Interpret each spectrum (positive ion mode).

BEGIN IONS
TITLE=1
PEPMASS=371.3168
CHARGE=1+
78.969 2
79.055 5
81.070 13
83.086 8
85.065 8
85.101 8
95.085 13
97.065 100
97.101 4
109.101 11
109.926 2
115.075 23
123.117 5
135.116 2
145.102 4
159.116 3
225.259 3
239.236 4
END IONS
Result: Best ion formula, uncertain: C22H43O4+. This ion alone may not settle the call. Estimated probability 0.83. RT = 426 s.
Peak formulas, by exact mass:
- 79.055 = C6H7+
- 81.070 = C6H9+
- 83.086 = C6H11+
- 85.065 = C5H9O+
- 85.101 = C6H13+
- 95.085 = C7H11+
- 97.065 = C6H9O+
- 97.101 = C7H13+
- 109.101 = C8H13+
- 115.075 = C6H11O2+
- 123.117 = C9H15+

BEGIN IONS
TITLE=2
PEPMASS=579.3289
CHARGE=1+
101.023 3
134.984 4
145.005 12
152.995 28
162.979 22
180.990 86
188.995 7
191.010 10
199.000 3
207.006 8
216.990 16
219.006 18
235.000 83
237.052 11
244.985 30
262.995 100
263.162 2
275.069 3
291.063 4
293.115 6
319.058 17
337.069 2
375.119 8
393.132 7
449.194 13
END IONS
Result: Best ion formula, uncertain: C28H52O10P+. Estimated probability 0.67. RT = 444 s.
Peak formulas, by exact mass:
- 145.005 = C5H6O3P+
- 152.995 = C3H6O5P+
- 162.979 = C4H4O5P+
- 180.990 = C4H6O6P+
- 188.995 = C6H6O5P+
- 191.010 = C6H8O5P+
- 207.006 = C6H8O6P+
- 216.990 = C7H6O6P+
- 219.006 = C7H8O6P+
- 235.000 = C7H8O7P+
- 237.052 = C8H14O6P+
- 244.985 = C8H6O7P+
- 262.995 = C8H8O8P+
- 293.115 = C12H22O6P+
- 393.132 = C16H26O9P+
- 449.194 = C20H34O9P+

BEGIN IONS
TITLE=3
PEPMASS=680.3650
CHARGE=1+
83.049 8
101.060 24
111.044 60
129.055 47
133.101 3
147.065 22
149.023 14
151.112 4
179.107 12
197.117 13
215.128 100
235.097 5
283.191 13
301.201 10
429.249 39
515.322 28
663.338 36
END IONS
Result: C35H54NO12+; most likely C35H50O12 as [M+NH4]+. No structure assigned. Estimated probability 0.86. RT = 414 s.
Peak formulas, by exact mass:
- 83.049 = C5H7O+
- 101.060 = C5H9O2+
- 111.044 = C6H7O2+
- 129.055 = C6H9O3+
- 147.065 = C6H11O4+
- 149.023 = C8H5O3+
- 179.107 = C11H15O2+
- 197.117 = C11H17O3+
- 215.128 = C11H19O4+
- 235.097 = C13H15O4+
- 283.191 = C16H27O4+
- 301.201 = C16H29O5+
- 429.249 = C22H37O8+
- 515.322 = C27H47O9+
- 663.338 = C35H51O12+ (loss of NH3)

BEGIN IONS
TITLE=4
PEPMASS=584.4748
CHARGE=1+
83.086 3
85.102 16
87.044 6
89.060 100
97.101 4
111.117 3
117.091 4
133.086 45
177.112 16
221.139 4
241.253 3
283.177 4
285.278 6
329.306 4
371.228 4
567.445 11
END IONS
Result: Tentatively CCCCCCCCCCCCCCOCCOCCOCCOCCOCCOCCOCCOCCO or a related isomer (C30H62O9, [M+NH4]+). Estimated probability 0.65. RT = 434 s.
Peak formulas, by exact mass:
- 85.102 = C6H13+
- 87.044 = C4H7O2+
- 89.060 = C4H9O2+
- 97.101 = C7H13+
- 133.086 = C6H13O3+
- 177.112 = C8H17O4+
- 221.139 = C10H21O5+
- 285.278 = C18H37O2+
- 567.445 = C30H63O9+ (loss of NH3)
Ranked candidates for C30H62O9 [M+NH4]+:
- CCCCCCCCCCCCCCOCCOCCOCCOCCOCCOCCOCCOCCO, p=65%
- none of these, p=35%

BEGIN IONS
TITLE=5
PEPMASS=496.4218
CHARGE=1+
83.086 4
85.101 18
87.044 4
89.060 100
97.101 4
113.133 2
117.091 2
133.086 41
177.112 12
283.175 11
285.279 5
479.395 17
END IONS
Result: Tentatively 3,6,9,12,15,18-Hexaoxadotriacontan-1-ol, CCCCCCCCCCCCCCOCCOCCOCCOCCOCCOCCO or a related isomer (C26H54O7, [M+NH4]+). Estimated probability 0.59. RT = 437 s.
Peak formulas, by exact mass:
- 83.086 = C6H11+
- 85.101 = C6H13+
- 283.175 = C12H27O7+
- 479.395 = C26H55O7+ (loss of NH3)
Ranked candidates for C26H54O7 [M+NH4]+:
- 3,6,9,12,15,18-Hexaoxadotriacontan-1-ol, CCCCCCCCCCCCCCOCCOCCOCCOCCOCCOCCO, p=59%
- none of these, p=41%

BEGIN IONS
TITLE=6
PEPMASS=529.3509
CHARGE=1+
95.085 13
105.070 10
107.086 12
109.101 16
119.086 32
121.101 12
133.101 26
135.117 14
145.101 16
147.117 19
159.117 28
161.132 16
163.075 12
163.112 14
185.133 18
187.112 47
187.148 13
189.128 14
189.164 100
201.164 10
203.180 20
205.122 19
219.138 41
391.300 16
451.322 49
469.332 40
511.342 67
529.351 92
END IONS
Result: Best ion formula, uncertain: C30H50NaO6+. This scan alone may not settle the call. Estimated probability 0.81. RT = 412 s.
Peak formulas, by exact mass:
- 95.085 = C7H11+
- 105.070 = C8H9+
- 107.086 = C8H11+
- 109.101 = C8H13+
- 119.086 = C9H11+
- 121.101 = C9H13+
- 133.101 = C10H13+
- 135.117 = C10H15+
- 145.101 = C11H13+
- 147.117 = C11H15+
- 159.117 = C12H15+
- 161.132 = C12H17+
- 163.075 = C10H11O2+
- 163.112 = C11H15O+
- 185.133 = C14H17+
- 187.112 = C13H15O+
- 187.148 = C14H19+
- 189.128 = C13H17O+
- 189.164 = C14H21+
- 201.164 = C15H21+
- 203.180 = C15H23+
- 205.122 = C13H17O2+
- 219.138 = C14H19O2+
- 391.300 = C28H39O+
- 451.322 = C30H43O3+ (loss of H7NaO3)
- 469.332 = C30H45O4+ (loss of H5NaO2)
- 529.351 = C30H50NaO6+ (precursor)

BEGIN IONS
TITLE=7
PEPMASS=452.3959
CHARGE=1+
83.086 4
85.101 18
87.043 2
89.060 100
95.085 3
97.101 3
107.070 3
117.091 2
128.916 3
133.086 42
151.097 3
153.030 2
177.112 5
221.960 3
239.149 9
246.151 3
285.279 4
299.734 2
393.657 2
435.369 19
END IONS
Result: Tentatively CCCCCCCCCCCCCCOCCOCCOCCOCCOCCO or a related isomer (C24H50O6, [M+NH4]+). Likely class: Organooxygen compounds. Estimated probability 0.53. RT = 437 s.
Peak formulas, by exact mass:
- 83.086 = C6H11+
- 85.101 = C6H13+
- 239.149 = C10H23O6+
- 435.369 = C24H51O6+ (loss of NH3)
Ranked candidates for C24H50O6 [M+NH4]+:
- CCCCCCCCCCCCCCOCCOCCOCCOCCOCCO, p=53%
- none of these, p=47%

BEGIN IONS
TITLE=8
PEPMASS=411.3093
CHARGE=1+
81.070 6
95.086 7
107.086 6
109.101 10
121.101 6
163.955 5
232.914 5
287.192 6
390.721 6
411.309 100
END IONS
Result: Best ion formula, uncertain: C24H43O5+. This scan alone may not settle the call. Estimated probability 0.77. RT = 426 s.
Peak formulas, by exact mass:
- 81.070 = C6H9+
- 95.086 = C7H11+
- 107.086 = C8H11+
- 109.101 = C8H13+
- 121.101 = C9H13+
- 411.309 = C24H43O5+ (precursor)

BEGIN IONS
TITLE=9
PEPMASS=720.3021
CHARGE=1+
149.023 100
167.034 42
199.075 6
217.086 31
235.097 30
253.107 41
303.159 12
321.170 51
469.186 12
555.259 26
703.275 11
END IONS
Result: Best ion formula, uncertain: C39H46NO12+. Estimated probability 0.57. RT = 434 s.
Peak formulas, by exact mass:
- 149.023 = C8H5O3+
- 167.034 = C8H7O4+
- 199.075 = C13H11O2+
- 217.086 = C13H13O3+
- 235.097 = C13H15O4+
- 253.107 = C13H17O5+
- 303.159 = C18H23O4+
- 321.170 = C18H25O5+
- 469.186 = C26H29O8+
- 555.259 = C31H39O9+
- 703.275 = C39H43O12+ (loss of NH3)

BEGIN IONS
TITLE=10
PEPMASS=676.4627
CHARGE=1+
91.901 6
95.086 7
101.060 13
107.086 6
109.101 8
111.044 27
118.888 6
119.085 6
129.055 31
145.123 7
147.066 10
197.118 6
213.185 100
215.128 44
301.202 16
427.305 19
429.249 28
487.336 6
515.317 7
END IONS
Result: Best ion formula, uncertain: C33H67NNaO11+. This ion alone may not settle the call. Estimated probability 0.66. RT = 445 s.
Peak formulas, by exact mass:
- 95.086 = C7H11+
- 101.060 = C5H9O2+
- 107.086 = C8H11+
- 109.101 = C8H13+
- 111.044 = C6H7O2+
- 119.085 = C9H11+
- 129.055 = C6H9O3+
- 145.123 = C8H17O2+
- 147.066 = C6H11O4+
- 197.118 = C11H17O3+
- 213.185 = C13H25O2+
- 215.128 = C11H19O4+
- 301.202 = C16H29O5+
- 427.305 = C22H44NaO6+
- 515.317 = C25H48NaO9+

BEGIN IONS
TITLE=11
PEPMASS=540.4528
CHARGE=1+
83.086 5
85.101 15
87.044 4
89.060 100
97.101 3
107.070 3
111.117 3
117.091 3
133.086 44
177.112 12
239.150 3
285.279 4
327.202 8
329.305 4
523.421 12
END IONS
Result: By mass alone: 133.086 C6H13O3+, 89.060 C4H9O2+, 85.101 C6H13+. Commonly read as 133.086 (polyethylene glycol unit), 89.060 (polyethylene glycol unit), though other structures fit. No formula scored well. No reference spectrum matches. RT = 435 s

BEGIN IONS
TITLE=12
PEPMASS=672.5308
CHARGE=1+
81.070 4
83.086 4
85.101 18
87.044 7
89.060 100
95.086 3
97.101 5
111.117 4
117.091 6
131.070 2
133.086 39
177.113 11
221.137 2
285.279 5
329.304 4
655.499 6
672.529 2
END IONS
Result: By mass alone: 133.086 C6H13O3+, 117.091 C6H13O2+, 89.060 C4H9O2+, 87.044 C4H7O2+, 85.101 C6H13+. Commonly read as 133.086 (polyethylene glycol unit), 89.060 (polyethylene glycol unit), though other structures fit. No formula scored well. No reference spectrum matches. RT = 431 s

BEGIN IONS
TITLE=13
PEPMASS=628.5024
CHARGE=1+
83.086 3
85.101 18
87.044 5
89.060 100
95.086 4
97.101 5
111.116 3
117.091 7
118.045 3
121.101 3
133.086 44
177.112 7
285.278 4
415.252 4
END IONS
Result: Tentatively CCCCCCCCCCCCCCOCCOCCOCCOCCOCCOCCOCCOCCOCCO or a related isomer (C32H66O10, [M+NH4]+). Estimated probability 0.64. RT = 433 s.
Peak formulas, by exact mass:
- 85.101 = C6H13+
- 87.044 = C4H7O2+
- 89.060 = C4H9O2+
- 97.101 = C7H13+
- 117.091 = C6H13O2+
- 133.086 = C6H13O3+
- 177.112 = C8H17O4+
Ranked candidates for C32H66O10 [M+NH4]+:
- CCCCCCCCCCCCCCOCCOCCOCCOCCOCCOCCOCCOCCOCCO, p=64%
- none of these, p=36%

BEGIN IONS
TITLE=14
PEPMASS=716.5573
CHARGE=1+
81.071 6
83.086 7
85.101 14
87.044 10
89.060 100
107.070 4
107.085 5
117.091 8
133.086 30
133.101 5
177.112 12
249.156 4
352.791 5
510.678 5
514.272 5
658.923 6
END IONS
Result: By mass alone: 133.086 C6H13O3+, 107.085 C8H11+, 89.060 C4H9O2+, 87.044 C4H7O2+, 85.101 C6H13+, 83.086 C6H11+, 81.071 C6H9+. Commonly read as 133.086 (polyethylene glycol unit), 89.060 (polyethylene glycol unit), though other structures fit. No formula scored well. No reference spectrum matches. RT = 430 s

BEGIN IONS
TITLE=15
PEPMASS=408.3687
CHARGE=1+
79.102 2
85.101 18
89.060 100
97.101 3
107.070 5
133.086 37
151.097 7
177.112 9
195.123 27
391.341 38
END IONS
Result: Tentatively 2-[2-[2-(2-tetradecoxyethoxy)ethoxy]ethoxy]ethanol, CCCCCCCCCCCCCCOCCOCCOCCOCCO or a related isomer (C22H46O5, [M+NH4]+). Estimated probability 0.68. RT = 439 s.
Peak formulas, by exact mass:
- 85.101 = C6H13+
- 107.070 = C4H11O3+
- 151.097 = C6H15O4+
- 195.123 = C8H19O5+
- 391.341 = C22H47O5+ (loss of NH3)
Ranked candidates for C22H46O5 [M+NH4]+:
- 2-[2-[2-(2-tetradecoxyethoxy)ethoxy]ethoxy]ethanol, CCCCCCCCCCCCCCOCCOCCOCCOCCO, p=68%
- none of these, p=32%

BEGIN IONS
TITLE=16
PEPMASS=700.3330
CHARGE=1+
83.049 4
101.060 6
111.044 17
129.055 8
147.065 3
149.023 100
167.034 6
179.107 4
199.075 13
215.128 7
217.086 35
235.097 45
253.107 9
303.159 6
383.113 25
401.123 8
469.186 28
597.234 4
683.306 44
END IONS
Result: C37H50NO12+; most likely C37H46O12 as [M+NH4]+. No structure assigned. Estimated probability 0.90. RT = 441 s.
Peak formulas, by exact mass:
- 101.060 = C5H9O2+
- 111.044 = C6H7O2+
- 129.055 = C6H9O3+
- 149.023 = C8H5O3+
- 167.034 = C8H7O4+
- 179.107 = C11H15O2+
- 199.075 = C13H11O2+
- 215.128 = C11H19O4+
- 217.086 = C13H13O3+
- 235.097 = C13H15O4+
- 253.107 = C13H17O5+
- 303.159 = C18H23O4+
- 383.113 = C21H19O7+
- 401.123 = C21H21O8+
- 469.186 = C26H29O8+
- 683.306 = C37H47O12+ (loss of NH3)

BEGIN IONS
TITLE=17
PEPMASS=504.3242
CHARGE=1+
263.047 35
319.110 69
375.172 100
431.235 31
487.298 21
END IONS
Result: [M+NH4]+ of C29H43O4P; best candidate, uncertain: CC(C)(C)c1cc2c(c(C(C)(C)C)c1)OP(=O)(O)Oc1c(cc(C(C)(C)C)cc1C(C)(C)C)C2. Estimated probability 0.63. RT = 414 s.
Peak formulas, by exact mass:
- 263.047 = C13H12O4P+
- 319.110 = C17H20O4P+
- 375.172 = C21H28O4P+
- 431.235 = C25H36O4P+ (loss of C4H11N)
- 487.298 = C29H44O4P+ (loss of NH3)
Ranked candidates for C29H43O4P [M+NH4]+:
- CC(C)(C)c1cc2c(c(C(C)(C)C)c1)OP(=O)(O)Oc1c(cc(C(C)(C)C)cc1C(C)(C)C)C2, p=63%
- none of these, p=37%

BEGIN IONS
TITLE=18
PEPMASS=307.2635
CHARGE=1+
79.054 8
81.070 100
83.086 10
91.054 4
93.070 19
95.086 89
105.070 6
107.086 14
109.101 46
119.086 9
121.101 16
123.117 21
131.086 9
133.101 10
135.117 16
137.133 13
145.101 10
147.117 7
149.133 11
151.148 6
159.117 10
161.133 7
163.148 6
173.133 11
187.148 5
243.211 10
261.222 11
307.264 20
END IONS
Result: C20H35O2+; most likely C20H34O2 as [M+H]+. No structure assigned. Estimated probability 0.97. RT = 421 s.
Peak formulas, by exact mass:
- 79.054 = C6H7+
- 81.070 = C6H9+
- 83.086 = C6H11+
- 91.054 = C7H7+
- 93.070 = C7H9+
- 95.086 = C7H11+
- 105.070 = C8H9+
- 107.086 = C8H11+
- 109.101 = C8H13+
- 119.086 = C9H11+
- 121.101 = C9H13+
- 123.117 = C9H15+
- 131.086 = C10H11+
- 133.101 = C10H13+
- 135.117 = C10H15+
- 137.133 = C10H17+
- 145.101 = C11H13+
- 147.117 = C11H15+
- 149.133 = C11H17+
- 151.148 = C11H19+
- 159.117 = C12H15+
- 161.133 = C12H17+
- 163.148 = C12H19+
- 243.211 = C18H27+ (loss of C2H8O2)
- 261.222 = C18H29O+ (loss of C2H6O)
- 307.264 = C20H35O2+ (precursor)

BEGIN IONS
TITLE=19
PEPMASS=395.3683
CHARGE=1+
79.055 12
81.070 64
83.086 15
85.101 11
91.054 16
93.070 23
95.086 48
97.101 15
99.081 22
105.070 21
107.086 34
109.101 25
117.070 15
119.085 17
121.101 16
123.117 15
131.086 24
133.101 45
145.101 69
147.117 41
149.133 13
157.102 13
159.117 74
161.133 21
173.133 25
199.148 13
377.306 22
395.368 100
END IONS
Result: C29H47+; most likely C29H50O2 as [M+H-2H2O]+. No structure assigned. Estimated probability 0.85. RT = 423 s.
Peak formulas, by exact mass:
- 79.055 = C6H7+
- 81.070 = C6H9+
- 83.086 = C6H11+
- 85.101 = C6H13+
- 91.054 = C7H7+
- 93.070 = C7H9+
- 95.086 = C7H11+
- 97.101 = C7H13+
- 105.070 = C8H9+
- 107.086 = C8H11+
- 109.101 = C8H13+
- 117.070 = C9H9+
- 119.085 = C9H11+
- 121.101 = C9H13+
- 123.117 = C9H15+
- 131.086 = C10H11+
- 133.101 = C10H13+
- 145.101 = C11H13+
- 147.117 = C11H15+
- 149.133 = C11H17+
- 157.102 = C12H13+
- 159.117 = C12H15+
- 161.133 = C12H17+
- 173.133 = C13H17+
- 199.148 = C15H19+
- 395.368 = C29H47+ (precursor)

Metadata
Species named by the depositors: Homo sapiens
Acquired on: Q Exactive
Setting: house
Material: surface swab
Extract: ethanol
Study: Homechem LCMS data
